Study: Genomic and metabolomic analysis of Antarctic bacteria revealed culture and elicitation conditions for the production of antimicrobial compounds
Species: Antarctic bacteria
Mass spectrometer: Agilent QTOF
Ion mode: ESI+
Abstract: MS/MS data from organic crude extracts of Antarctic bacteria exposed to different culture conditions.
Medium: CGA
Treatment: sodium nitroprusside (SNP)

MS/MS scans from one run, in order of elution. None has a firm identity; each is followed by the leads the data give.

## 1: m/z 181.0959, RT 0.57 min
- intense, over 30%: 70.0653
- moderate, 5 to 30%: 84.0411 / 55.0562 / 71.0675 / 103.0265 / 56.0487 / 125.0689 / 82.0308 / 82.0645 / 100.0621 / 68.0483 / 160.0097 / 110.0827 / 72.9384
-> Ion formula C9H13N2O2+; adduct and structure open. This scan alone may not settle the call.

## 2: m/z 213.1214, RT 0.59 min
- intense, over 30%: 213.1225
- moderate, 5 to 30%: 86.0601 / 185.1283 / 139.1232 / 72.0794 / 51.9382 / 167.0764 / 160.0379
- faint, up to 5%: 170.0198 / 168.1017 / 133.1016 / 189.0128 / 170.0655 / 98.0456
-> C10H17N2O3+; most likely C10H16N2O3 as [M+H]+. No structure assigned. This scan alone may not settle the call.
Structure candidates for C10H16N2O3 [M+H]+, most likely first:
  CC(C)C1NC(=O)C2CC(O)CN2C1=O: 0.43
  CC(C)C1NC(=O)C2C(O)CCN2C1=O: 0.06
  none of these: 0.51

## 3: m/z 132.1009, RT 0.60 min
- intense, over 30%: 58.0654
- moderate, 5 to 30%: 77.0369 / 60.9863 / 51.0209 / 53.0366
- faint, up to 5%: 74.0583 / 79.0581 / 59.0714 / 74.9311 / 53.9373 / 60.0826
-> Ion formula C6H14NO2+; adduct and structure open. This scan alone may not settle the call.
Structure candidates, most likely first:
  (3-hydroxy-2-oxopropyl)-trimethylazanium, C[N+](C)(C)CC(=O)CO as [M]+: 0.04
  Alanine betaine, CC(C(=O)[O-])[N+](C)(C)C as [M]+: 0.04
  (2-methoxy-2-oxoethyl)-trimethylazanium, COC(=O)C[N+](C)(C)C as [M]+: 0.03
  none of these: 0.89

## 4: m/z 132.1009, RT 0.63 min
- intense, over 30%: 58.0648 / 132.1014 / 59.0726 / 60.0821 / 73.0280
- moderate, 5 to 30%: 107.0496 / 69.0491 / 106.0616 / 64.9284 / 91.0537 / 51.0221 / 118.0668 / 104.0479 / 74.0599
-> Losses from the precursor: C3H9N to 73.0280. C6H14NO2+; most likely C6H13NO2 as [M+H]+. No structure assigned.
Structure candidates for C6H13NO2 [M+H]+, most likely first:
  Beta-alanine betaine, C[N+](C)(C)CCC(=O)[O-]: 0.54
  none of these: 0.46

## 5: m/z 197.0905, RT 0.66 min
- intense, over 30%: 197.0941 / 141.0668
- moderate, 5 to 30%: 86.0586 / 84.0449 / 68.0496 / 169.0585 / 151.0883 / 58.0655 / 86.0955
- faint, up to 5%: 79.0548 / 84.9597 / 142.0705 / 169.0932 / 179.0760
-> Losses from the precursor: C2H4 to 169.0585, C5H7NO3 to 68.0496. Small ions: 86.0955 C5H12N+, 86.0586 C4H8NO+, 84.0449 C4H6NO+, 68.0496 C4H6N+, 58.0655 C3H8N+. Often a marker: 84.0449 (glutamate or glutamine fragment); isomers are possible. Candidate ion formulas, none certain: C9H13N2O3+ (score 0.89, explains 65%). If right, neutral C9H12N2O3, [M+H]+.

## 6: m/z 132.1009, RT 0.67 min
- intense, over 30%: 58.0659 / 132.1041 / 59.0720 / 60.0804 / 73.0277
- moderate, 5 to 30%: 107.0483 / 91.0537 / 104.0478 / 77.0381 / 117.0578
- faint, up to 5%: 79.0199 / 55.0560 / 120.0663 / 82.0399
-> Losses from the precursor: C3H9N to 73.0277. Small ions: 73.0277 C3H5O2+, 60.0804 C3H10N+, 58.0659 C3H8N+. Candidate ion formulas, none certain: C6H14NO2+ (score 0.53, explains 56%).

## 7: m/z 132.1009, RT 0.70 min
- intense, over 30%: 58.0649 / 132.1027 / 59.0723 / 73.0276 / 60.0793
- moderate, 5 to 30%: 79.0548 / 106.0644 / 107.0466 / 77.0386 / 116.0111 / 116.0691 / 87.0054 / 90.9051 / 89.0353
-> Losses from the precursor: C3H9N to 73.0276. C6H14NO2+; most likely C6H13NO2 as [M+H]+. No structure assigned.
Structure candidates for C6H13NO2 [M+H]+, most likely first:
  Beta-alanine betaine, C[N+](C)(C)CCC(=O)[O-]: 0.55
  none of these: 0.45

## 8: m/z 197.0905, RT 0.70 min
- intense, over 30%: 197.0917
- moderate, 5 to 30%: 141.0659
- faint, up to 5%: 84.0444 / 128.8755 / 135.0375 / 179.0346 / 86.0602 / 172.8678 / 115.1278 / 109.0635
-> Ion formula C9H13N2O3+; adduct and structure open. This scan alone may not settle the call.
Structure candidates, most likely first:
  CC=C1NC(=O)C2CC(O)CN2C1=O as [M+H]+ (in silico): 0.10
  O=C1NC(CCO)C(=O)N2CC(O)CC12 as [M+H-H2O]+: 0.05
  none of these: 0.85

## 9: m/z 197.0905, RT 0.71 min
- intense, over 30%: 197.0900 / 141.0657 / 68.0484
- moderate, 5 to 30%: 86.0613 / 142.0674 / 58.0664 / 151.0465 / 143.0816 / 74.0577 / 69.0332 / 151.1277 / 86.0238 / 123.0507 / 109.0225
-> Losses from the precursor: C5H7NO3 to 68.0484. Tentative composition C9H13N2O3+.
Structure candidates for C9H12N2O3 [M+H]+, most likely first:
  ethyl 3-amino-6-methoxypyridine-2-carboxylate, CCOC(=O)c1nc(OC)ccc1N: 0.14
  none of these: 0.86

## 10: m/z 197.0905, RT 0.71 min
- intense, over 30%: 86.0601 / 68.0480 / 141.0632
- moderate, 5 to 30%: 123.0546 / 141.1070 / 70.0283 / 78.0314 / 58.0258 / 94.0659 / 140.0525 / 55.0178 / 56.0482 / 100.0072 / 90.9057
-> Losses from the precursor: C5H7NO3 to 68.0480. Tentative composition C9H13N2O3+.

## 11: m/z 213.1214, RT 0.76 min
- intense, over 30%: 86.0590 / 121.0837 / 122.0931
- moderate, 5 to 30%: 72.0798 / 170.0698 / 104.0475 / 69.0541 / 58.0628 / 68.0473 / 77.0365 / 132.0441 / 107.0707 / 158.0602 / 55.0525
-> C10H17N2O3+; most likely C10H16N2O3 as [M+H]+. No structure assigned. Class: Carboxylic acids and derivatives. This scan alone may not settle the call.
Structure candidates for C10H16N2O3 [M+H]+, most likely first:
  CC(C)C1NC(=O)C2CC(O)CN2C1=O: 0.44
  CC(C)C1NC(=O)C2C(O)CCN2C1=O: 0.09
  none of these: 0.47

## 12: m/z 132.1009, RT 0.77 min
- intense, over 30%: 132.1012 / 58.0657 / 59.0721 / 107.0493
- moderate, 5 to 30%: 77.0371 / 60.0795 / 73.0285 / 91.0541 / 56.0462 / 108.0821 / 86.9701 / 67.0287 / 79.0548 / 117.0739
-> Losses from the precursor: C3H9N to 73.0285. Ion formula C6H14NO2+; adduct and structure open. This scan alone may not settle the call.
Structure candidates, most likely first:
  (2-hydroxy-3-oxopropyl)-trimethylazanium, C[N+](C)(C)CC(O)C=O as [M]+: 0.17
  Beta-alanine betaine, C[N+](C)(C)CCC(=O)[O-] as [M+H]+: 0.13
  none of these: 0.70

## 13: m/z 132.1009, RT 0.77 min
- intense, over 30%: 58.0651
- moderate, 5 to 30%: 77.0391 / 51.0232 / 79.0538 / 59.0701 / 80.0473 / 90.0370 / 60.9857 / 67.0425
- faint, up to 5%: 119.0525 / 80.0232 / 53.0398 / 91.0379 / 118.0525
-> Ion formula C6H14NO2+; adduct and structure open. This scan alone may not settle the call.

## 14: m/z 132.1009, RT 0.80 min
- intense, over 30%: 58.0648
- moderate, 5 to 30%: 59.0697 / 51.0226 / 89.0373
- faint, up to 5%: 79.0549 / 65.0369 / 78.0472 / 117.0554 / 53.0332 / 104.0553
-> C6H14NO2+; most likely C6H13NO2 as [M+H]+. No structure assigned.
Structure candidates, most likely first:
  Alanine betaine, CC(C(=O)[O-])[N+](C)(C)C as [M+H]+: 0.29
  (2-methoxy-2-oxoethyl)-trimethylazanium, COC(=O)C[N+](C)(C)C as [M]+: 0.07
  Beta-alanine betaine, C[N+](C)(C)CCC(=O)[O-] as [M+H]+: 0.04
  (3-hydroxy-2-oxopropyl)-trimethylazanium, C[N+](C)(C)CC(=O)CO as [M]+: 0.04
  none of these: 0.56

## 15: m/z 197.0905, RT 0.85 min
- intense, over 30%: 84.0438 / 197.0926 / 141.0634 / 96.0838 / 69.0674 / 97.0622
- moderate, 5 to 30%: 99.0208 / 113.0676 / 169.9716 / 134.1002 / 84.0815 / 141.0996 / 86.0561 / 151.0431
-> Ion formula C9H13N2O3+; adduct and structure open. This scan alone may not settle the call. Much of the strong signal is not assigned to this ion.
